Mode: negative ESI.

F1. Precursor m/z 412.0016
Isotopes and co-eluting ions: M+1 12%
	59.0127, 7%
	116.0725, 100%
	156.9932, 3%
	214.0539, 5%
Low-mass fragments fit 116.0725 C5H10NO2-, 59.0127 C2H3O2-. Formula: undetermined. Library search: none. RT 4.8 min.

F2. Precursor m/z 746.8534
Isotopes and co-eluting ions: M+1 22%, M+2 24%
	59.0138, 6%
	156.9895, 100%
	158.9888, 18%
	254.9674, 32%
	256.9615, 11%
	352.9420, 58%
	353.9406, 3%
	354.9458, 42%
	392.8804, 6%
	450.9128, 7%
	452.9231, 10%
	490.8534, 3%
Reads as salt cluster ion (C11H16O22PNa6K2-). RT 4.9 min.

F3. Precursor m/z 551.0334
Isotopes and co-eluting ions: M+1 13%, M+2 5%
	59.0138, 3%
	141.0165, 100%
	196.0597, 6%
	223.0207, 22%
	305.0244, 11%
Reads as salt cluster ion (C14H21O14Na6-). RT 5.0 min.

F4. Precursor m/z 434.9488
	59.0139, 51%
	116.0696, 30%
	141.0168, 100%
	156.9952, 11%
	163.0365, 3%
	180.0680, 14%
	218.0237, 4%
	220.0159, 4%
Reads as salt cluster ion (C8H15O12PNaK2-). RT 4.9 min.

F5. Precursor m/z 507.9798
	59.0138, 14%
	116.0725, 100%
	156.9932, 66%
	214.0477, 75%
Low-mass fragments fit 116.0725 C5H10NO2-, 59.0138 C2H3O2-. Formula: undetermined. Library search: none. RT 4.8 min.

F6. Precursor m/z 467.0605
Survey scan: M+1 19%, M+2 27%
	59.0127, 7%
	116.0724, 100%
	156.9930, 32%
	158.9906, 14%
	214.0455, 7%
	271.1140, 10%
Low-mass fragments fit 116.0724 C5H10NO2-, 59.0127 C2H3O2-. Formula: undetermined. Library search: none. RT 4.9 min.

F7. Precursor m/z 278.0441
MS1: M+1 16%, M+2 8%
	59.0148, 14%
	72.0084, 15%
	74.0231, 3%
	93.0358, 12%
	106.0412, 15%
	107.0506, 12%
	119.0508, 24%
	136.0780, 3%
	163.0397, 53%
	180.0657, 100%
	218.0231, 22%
Mass differences fit C2H4O2 to 218.0231, H3PO4 to 180.0657. Formula candidates: C9H13NO7P-, score 0.84; C10H13ClNO6-, score 0.12. Top candidate: [M-H]- of C9H14NO7P. If C9H13NO7P-: fragment formulas: 218.0231 C7H9NO5P-, 180.0657 C9H10NO3-, 119.0508 C8H7O-, 107.0506 C7H7O-, 93.0358 C6H5O-, 72.0084 C2H2NO2-, 59.0148 C2H3O2-. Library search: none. RT 4.8 min.

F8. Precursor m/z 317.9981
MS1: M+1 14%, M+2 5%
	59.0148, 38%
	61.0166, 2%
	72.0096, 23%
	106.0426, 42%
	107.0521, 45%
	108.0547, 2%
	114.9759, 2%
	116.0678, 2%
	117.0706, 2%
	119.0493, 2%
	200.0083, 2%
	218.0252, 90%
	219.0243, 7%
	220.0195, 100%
Mass differences fit H3PO4 to 220.0195. Low-mass fragments fit 72.0096 C2H2NO2-, 59.0148 C2H3O2-. Formula: undetermined. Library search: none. RT 4.8 min.

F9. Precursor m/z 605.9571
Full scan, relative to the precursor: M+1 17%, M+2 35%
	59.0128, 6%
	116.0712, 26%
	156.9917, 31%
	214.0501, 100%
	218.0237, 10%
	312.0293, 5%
Low-mass fragments fit 116.0712 C5H10NO2-, 59.0128 C2H3O2-. Formula: undetermined. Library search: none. RT 4.9 min.

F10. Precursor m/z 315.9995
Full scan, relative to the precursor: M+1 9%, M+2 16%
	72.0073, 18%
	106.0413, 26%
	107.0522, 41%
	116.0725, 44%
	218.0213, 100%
Mass differences fit H3PO4 to 218.0213. Formula: undetermined. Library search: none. RT 4.8 min.

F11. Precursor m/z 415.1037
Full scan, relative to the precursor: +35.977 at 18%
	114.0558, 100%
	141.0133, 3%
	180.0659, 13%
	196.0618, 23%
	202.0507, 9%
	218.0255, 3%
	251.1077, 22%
Low-mass fragments fit 114.0558 C5H8NO2-. Formula: undetermined. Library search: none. RT 5.0 min.

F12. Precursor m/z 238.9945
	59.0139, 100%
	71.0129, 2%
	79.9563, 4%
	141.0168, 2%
Reads as salt cluster ion (C4H9O8PNa-). RT 4.9 min.

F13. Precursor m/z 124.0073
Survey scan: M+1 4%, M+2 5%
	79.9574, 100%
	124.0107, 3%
Likely Taurine, NCCS(=O)(=O)O (C2H7NO3S, [M-H]-). RT 5.0 min.
Possible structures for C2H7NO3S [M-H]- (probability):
  Taurine, NCCS(=O)(=O)O (0.78)
  dimethylsulfamic acid, CN(C)S(=O)(=O)O (0.05)
  other (0.17)

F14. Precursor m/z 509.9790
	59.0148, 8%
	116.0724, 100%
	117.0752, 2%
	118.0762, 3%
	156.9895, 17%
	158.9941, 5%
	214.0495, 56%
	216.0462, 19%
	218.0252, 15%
Low-mass fragments fit 116.0724 C5H10NO2-, 59.0148 C2H3O2-. Formula: undetermined. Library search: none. RT 4.8 min.

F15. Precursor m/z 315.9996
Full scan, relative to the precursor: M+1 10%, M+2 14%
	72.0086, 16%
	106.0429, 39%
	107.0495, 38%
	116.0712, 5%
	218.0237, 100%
Mass differences fit H3PO4 to 218.0237. Formula candidates: C7H12NO9P2-, score 0.65. Top candidate: [M-H]- of C7H13NO9P2. If C7H12NO9P2-: main product ions: 218.0237 C7H9NO5P-, 116.0712 C5H10NO2-, 107.0495 C7H7O-, 72.0086 C2H2NO2-. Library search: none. RT 4.9 min.

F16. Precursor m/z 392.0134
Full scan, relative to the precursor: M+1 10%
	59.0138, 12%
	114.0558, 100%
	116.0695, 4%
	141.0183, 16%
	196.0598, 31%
Low-mass fragments fit 114.0558 C5H8NO2-, 59.0138 C2H3O2-. Formula: undetermined. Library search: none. RT 5.0 min.

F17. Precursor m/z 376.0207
	72.0074, 2%
	106.0442, 4%
	107.0523, 6%
	119.0479, 2%
	163.0399, 8% (C9H7O3-)
	180.0660, 100% (C9H10NO3- (loss of C8H5BrO))
	218.0235, 100%
Best ion formula, uncertain: C17H15BrNO4-. RT 4.9 min.
Possible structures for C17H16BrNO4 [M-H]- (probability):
  O=C(Cc1ccc(Br)cc1)NC(Cc1ccc(O)cc1)C(=O)O (0.09)
  O=C(Cc1ccccc1Br)NC(Cc1ccc(O)cc1)C(=O)O (in silico) (0.09)
  other (0.82)

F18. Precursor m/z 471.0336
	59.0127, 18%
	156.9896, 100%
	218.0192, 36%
Low-mass fragments fit 59.0127 C2H3O2-. Formula candidates: C11H21O16P2-, score 0.21; C12H17N4O12P2-, score 0.21. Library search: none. RT 4.9 min.

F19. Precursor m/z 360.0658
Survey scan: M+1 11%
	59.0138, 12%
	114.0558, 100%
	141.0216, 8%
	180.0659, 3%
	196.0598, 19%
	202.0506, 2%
Low-mass fragments fit 114.0558 C5H8NO2-, 59.0138 C2H3O2-. Formula: undetermined. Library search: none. RT 5.0 min.

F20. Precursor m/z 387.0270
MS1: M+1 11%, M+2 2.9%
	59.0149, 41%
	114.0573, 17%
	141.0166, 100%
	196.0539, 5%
Reads as salt cluster ion (C10H15O10Na4-). A better scan would help confirm this. RT 5.0 min.

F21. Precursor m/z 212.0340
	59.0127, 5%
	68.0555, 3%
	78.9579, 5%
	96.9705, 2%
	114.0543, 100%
Low-mass fragments fit 59.0127 C2H3O2-. Formula: undetermined. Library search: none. RT 4.9 min.

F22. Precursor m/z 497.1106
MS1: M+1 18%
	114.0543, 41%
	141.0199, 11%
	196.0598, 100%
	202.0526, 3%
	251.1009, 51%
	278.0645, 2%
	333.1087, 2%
Formula candidates: C19H22N4O10P-, score 0.09. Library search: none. RT 5.0 min.

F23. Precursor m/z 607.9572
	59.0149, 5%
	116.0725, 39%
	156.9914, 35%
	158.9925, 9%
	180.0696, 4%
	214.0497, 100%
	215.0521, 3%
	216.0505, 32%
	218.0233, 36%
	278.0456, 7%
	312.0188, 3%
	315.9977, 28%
Low-mass fragments fit 116.0725 C5H10NO2-, 59.0149 C2H3O2-. Formula: undetermined. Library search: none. RT 4.9 min.

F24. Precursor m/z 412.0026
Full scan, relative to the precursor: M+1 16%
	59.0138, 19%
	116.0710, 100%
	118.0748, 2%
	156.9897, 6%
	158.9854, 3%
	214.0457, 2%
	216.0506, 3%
Low-mass fragments fit 116.0710 C5H10NO2-, 59.0138 C2H3O2-. Formula candidates: C10H11N3O13P-, score 0.11. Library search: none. RT 4.8 min.

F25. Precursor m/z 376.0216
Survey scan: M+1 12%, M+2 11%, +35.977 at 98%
	72.0121, 3%
	93.0386, 4%
	106.0470, 2%
	107.0507, 4%
	119.0494, 2%
	163.0434, 11%
	180.0677, 100% (C9H10NO3- (loss of C8H5BrO))
	218.0254, 90%
Best ion formula, uncertain: C17H15BrNO4-. RT 4.9 min.
Possible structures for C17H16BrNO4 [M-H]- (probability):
  O=C(Cc1ccc(Br)cc1)NC(Cc1ccc(O)cc1)C(=O)O (0.09)
  O=C(Cc1ccccc1Br)NC(Cc1ccc(O)cc1)C(=O)O (in silico) (0.09)
  other (0.82)

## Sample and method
Organism or sample type: Homo sapiens
Acquired on: ABI Sciex 6600 TripleTOF
Study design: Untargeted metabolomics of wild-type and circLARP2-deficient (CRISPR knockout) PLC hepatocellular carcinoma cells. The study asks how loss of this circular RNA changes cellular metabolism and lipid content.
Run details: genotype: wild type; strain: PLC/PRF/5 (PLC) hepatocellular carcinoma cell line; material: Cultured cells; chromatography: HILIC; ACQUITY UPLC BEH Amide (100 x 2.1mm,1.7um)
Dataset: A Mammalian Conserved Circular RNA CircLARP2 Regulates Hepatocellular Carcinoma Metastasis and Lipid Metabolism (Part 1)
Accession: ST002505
